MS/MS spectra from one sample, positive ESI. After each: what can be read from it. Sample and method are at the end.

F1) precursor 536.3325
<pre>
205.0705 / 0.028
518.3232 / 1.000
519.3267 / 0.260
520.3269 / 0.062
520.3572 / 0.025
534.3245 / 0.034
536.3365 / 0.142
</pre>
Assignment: Ranked ion formulas (unconfirmed): C35H42N3O2+ (score 0.24, explains 67%). RT 0.8 min.

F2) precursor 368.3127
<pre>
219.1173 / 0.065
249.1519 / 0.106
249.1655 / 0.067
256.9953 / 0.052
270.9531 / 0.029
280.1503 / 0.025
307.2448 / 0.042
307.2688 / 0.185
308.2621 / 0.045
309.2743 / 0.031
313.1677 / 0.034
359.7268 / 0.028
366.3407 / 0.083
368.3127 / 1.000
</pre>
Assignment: Composition C20H43NNaO3+; not identified further. Another ion of the same compound would help confirm this. RT 0.9 min.

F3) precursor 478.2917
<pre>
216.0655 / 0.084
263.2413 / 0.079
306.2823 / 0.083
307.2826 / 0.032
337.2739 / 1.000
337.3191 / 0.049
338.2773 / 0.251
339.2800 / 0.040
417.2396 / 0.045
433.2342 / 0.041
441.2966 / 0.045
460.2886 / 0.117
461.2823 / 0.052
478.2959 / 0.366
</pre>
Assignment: Ion formula probably C23H45NO7P+. A better scan would help confirm this. RT 1.0 min.
Assigned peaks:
  m/z 306.2823 C20H36NO+
  m/z 337.2739 C21H37O3+
  m/z 417.2396 C21H38O6P+ (C2H7NO lost)
  m/z 433.2342 C21H38O7P+ (C2H7N lost)
  m/z 478.2959 precursor

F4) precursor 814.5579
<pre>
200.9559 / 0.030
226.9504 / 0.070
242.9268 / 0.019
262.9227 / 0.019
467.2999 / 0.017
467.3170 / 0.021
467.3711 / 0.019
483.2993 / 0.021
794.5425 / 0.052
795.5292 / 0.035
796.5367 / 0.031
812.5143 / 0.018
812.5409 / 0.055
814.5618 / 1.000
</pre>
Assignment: Mass differences fit H2O to 796.5367, HF to 794.5425. RT 1.1 min.

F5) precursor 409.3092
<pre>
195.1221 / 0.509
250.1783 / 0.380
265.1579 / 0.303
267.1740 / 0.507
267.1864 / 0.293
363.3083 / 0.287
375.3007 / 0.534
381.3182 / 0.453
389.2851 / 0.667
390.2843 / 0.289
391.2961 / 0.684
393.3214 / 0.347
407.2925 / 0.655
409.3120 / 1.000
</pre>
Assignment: Mass differences fit H2O to 391.2961. Ranked ion formulas (unconfirmed): C21H46O5P+ (score 0.11, explains 77%). RT 1.1 min.

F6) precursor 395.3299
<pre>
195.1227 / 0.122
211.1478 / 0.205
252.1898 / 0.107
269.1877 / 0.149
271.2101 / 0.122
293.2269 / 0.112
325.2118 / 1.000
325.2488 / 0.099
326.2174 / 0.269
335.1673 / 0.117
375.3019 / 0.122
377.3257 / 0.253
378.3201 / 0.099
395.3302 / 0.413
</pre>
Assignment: Ion formula probably C28H43O+. Much of the strong signal is not assigned to this ion. RT 1.2 min.

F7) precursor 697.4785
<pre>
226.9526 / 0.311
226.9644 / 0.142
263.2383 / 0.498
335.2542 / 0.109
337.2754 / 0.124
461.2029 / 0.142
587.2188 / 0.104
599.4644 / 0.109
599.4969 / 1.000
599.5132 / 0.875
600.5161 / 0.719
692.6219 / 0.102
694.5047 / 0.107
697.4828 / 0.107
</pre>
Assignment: Ion formula probably C39H70O8P+. Another ion of the same compound would help confirm this. RT 1.7 min.
Assigned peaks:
  m/z 263.2383 C18H31O+
  m/z 337.2754 C21H37O3+
  m/z 599.4969 C39H67O4+ (H3PO4 lost)
  m/z 697.4828 precursor

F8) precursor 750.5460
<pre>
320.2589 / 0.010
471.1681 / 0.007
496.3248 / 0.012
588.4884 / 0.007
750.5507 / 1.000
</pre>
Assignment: Ion C41H77NNaO9+, likely [M+Na]+ of C41H77NO9; structure open. A better scan would help confirm this. RT 1.7 min.

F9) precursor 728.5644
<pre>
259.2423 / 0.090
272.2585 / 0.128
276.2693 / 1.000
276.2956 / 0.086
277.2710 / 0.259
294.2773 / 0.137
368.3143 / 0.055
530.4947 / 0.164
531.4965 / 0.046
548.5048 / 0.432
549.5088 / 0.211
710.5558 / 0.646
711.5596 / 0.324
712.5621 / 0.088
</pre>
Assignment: Probably HexCer 35:2;O3, C41H77NO9, as [M+H]+. Another ion of the same compound would help confirm this. RT 1.8 min.
Assigned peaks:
  m/z 259.2423 C19H31+
  m/z 272.2585 C16H34NO2+
  m/z 276.2693 C19H34N+
  m/z 294.2773 C19H36NO+
  m/z 368.3143 C22H42NO3+
  m/z 530.4947 C35H64NO2+
  m/z 548.5048 C35H66NO3+
  m/z 710.5558 C41H76NO8+ (H2O lost)

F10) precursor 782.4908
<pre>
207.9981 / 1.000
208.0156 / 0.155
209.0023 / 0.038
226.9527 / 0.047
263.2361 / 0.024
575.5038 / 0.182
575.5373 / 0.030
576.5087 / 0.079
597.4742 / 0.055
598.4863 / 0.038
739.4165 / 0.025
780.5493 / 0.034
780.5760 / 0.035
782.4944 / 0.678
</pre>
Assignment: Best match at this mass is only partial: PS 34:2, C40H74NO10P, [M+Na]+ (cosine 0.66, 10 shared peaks). RT 1.8 min.

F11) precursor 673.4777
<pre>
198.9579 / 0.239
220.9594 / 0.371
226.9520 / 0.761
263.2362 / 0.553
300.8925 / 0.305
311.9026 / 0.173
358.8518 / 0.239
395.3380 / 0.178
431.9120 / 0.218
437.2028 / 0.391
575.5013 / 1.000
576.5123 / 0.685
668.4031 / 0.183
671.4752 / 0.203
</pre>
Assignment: Ion formula probably C37H70O8P+. A better scan would help confirm this. Much of the strong signal is not assigned to this ion. RT 1.9 min.

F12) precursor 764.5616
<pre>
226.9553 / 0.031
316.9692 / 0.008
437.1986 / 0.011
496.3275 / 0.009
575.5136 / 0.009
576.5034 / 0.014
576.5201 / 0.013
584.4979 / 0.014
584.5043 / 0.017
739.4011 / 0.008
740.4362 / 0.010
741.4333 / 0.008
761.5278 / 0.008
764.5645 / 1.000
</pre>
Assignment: Ion formula probably C42H79NNaO9+. Another ion of the same compound would help confirm this. RT 1.9 min.
Assigned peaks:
  m/z 584.4979 C36H67NNaO3+
  m/z 584.5043 C36H67NNaO3+
  m/z 764.5645 precursor

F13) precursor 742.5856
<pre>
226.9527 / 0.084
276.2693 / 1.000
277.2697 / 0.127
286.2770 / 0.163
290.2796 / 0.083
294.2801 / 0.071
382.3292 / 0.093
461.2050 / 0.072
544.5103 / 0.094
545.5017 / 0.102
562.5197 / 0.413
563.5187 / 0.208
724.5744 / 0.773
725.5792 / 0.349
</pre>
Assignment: Probably HexCer 36:2;O3, C42H79NO9, as [M+H]+. RT 1.9 min.
Assigned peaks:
  m/z 276.2693 C19H34N+
  m/z 286.2770 C17H36NO2+
  m/z 294.2801 C19H36NO+
  m/z 382.3292 C23H44NO3+
  m/z 544.5103 C36H66NO2+
  m/z 562.5197 C36H68NO3+
  m/z 563.5187 C40H67O+
  m/z 724.5744 C42H78NO8+ (H2O lost)

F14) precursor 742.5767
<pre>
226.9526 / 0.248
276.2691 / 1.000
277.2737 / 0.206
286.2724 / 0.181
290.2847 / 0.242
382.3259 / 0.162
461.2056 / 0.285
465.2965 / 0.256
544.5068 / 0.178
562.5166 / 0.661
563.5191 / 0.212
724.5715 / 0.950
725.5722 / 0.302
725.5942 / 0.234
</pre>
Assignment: Ranked ion formulas (unconfirmed): C42H81NO7P+ (score 0.18, explains 75%). RT 2.0 min.

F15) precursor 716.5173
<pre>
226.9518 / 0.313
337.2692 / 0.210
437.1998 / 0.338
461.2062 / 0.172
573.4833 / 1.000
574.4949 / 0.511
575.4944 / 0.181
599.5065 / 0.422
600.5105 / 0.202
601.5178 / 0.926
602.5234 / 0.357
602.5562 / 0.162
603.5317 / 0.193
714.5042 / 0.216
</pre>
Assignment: Mass differences fit C2H8NO4P to 575.4944. Ranked ion formulas (unconfirmed): C39H76NO6P2+ (score 0.10, explains 87%). RT 2.0 min.

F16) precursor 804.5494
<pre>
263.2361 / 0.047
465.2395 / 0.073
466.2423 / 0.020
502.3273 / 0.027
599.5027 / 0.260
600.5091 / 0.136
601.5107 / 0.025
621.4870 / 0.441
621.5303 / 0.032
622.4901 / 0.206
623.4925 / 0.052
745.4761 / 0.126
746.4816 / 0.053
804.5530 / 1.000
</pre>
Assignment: Ion formula probably C44H80NNaO8P+. A better scan would help confirm this. RT 2.1 min.
Assigned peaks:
  m/z 745.4761 C41H71NaO8P+ (C3H9N lost)
  m/z 804.5530 precursor

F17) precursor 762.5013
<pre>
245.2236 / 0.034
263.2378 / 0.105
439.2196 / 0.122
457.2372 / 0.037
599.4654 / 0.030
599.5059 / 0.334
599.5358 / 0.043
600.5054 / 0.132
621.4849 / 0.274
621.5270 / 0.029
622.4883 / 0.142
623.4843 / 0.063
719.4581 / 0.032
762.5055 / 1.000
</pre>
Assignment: Probably PE 36:4, C41H74NO8P, as [M+Na]+. Another ion of the same compound would help confirm this. RT 2.1 min.
Assigned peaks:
  m/z 439.2196 C21H37NaO6P+
  m/z 621.4849 C39H66NaO4+
  m/z 719.4581 C39H69NaO8P+ (C2H5N lost)
  m/z 762.5055 precursor

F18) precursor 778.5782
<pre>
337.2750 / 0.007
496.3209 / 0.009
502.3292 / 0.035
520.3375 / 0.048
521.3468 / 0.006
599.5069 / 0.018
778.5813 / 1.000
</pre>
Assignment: Probably HexCer 37:2;O3, C43H81NO9, as [M+Na]+. Another ion of the same compound would help confirm this. RT 2.1 min.
Assigned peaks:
  m/z 496.3209 C25H47NNaO7+
  m/z 521.3468 C28H50NaO7+
  m/z 599.5069 C37H68NaO4+
  m/z 778.5813 precursor

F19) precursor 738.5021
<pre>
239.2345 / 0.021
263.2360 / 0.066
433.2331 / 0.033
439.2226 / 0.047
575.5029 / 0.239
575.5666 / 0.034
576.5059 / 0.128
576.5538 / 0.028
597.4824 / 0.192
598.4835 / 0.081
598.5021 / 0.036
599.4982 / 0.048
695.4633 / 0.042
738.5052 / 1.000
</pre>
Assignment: Probably PE 34:2, C39H74NO8P, as [M+Na]+. Another ion of the same compound would help confirm this. RT 2.3 min.
Assigned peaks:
  m/z 239.2345 C16H31O+
  m/z 439.2226 C21H37NaO6P+
  m/z 597.4824 C37H66NaO4+
  m/z 695.4633 C37H69NaO8P+ (C2H5N lost)
  m/z 738.5052 precursor

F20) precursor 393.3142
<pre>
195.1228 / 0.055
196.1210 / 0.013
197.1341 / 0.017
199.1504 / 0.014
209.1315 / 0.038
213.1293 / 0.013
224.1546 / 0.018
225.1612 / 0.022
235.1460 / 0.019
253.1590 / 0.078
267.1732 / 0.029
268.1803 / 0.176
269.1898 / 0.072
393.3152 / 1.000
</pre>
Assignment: Ion formula probably C28H41O+. RT 2.5 min.
Assigned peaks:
  m/z 197.1341 C15H17+
  m/z 199.1504 C15H19+
  m/z 209.1315 C16H17+
  m/z 213.1293 C15H17O+
  m/z 235.1460 C18H19+
  m/z 253.1590 C18H21O+
  m/z 267.1732 C19H23O+
  m/z 269.1898 C19H25O+
  m/z 393.3152 precursor

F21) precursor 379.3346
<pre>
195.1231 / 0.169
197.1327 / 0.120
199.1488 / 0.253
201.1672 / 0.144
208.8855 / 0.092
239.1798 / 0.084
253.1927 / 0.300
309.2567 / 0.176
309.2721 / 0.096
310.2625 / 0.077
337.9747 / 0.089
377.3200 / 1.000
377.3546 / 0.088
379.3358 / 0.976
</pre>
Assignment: Ion formula probably C28H43+. A better scan would help confirm this. RT 2.6 min.

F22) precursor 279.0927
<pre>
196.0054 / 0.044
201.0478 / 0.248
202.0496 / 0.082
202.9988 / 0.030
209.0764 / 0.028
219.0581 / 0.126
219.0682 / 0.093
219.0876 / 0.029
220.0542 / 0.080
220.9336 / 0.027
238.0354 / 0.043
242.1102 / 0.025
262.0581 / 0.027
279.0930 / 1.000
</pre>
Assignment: Mass differences fit C2H4O2 to 219.0682. Ranked ion formulas (unconfirmed): C12H15N4O2S+ (score 0.27, explains 65%); C14H16ClN2O2+ (score 0.15, explains 57%). RT 3.1 min.

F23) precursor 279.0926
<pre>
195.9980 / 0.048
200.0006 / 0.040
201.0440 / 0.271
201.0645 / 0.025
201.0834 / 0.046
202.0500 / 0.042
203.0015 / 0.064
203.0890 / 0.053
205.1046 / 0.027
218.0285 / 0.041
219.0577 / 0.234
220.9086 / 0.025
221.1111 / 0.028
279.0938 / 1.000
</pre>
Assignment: Mass differences fit C6H6 to 201.0440. Ranked ion formulas (unconfirmed): C12H15N4O2S+ (score 0.13, explains 52%). RT 4.1 min.

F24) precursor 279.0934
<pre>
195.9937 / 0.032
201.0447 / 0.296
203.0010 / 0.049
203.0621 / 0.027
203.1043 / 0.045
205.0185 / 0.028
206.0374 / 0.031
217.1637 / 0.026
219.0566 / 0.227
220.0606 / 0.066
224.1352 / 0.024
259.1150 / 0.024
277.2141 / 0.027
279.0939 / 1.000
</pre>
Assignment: Tentatively Triphenylphosphine oxide, O=P(c1ccccc1)(c1ccccc1)c1ccccc1 (C18H15OP, [M+H]+). RT 5.1 min.

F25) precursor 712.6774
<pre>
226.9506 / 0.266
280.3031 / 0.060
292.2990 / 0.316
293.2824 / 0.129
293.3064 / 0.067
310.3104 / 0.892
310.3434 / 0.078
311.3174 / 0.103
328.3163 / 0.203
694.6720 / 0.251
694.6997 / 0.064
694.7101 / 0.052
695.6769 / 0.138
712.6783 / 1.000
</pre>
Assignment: Ranked ion formulas (unconfirmed): C46H86N3O2+ (score 0.38, explains 66%). RT 5.8 min.

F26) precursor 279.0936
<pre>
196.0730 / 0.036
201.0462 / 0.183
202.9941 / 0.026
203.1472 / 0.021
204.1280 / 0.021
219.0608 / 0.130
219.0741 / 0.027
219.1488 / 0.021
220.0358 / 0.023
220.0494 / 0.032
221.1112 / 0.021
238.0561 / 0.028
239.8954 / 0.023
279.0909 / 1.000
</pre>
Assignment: Tentatively Triphenylphosphine oxide, O=P(c1ccccc1)(c1ccccc1)c1ccccc1 (C18H15OP, [M+H]+). RT 6.2 min.

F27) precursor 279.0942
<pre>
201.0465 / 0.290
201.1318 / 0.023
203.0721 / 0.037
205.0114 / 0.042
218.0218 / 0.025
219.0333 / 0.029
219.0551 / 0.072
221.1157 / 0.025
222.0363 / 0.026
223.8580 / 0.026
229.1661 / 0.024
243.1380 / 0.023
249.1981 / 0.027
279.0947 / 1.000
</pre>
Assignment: Tentatively Triphenylphosphine oxide, O=P(c1ccccc1)(c1ccccc1)c1ccccc1 (C18H15OP, [M+H]+). RT 6.7 min.
Possible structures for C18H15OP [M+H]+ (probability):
  Triphenylphosphine oxide, O=P(c1ccccc1)(c1ccccc1)c1ccccc1, p=56%
  something else, p=44%
Assigned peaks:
  m/z 201.0465 C12H10OP+ (C6H6 lost)
  m/z 279.0947 precursor

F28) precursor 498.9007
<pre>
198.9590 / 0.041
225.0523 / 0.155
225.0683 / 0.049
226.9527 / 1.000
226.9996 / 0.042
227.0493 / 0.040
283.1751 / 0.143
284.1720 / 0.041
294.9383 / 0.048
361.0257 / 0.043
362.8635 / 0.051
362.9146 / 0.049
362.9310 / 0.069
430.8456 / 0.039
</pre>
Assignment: Reads as inorganic or metal-containing ion. RT 8.1 min.

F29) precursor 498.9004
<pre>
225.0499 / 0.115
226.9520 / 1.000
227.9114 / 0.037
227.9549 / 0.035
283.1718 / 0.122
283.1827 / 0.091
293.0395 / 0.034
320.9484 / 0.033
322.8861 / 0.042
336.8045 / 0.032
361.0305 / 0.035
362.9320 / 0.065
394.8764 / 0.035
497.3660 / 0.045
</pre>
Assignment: Reads as inorganic or metal-containing ion. RT 8.6 min.
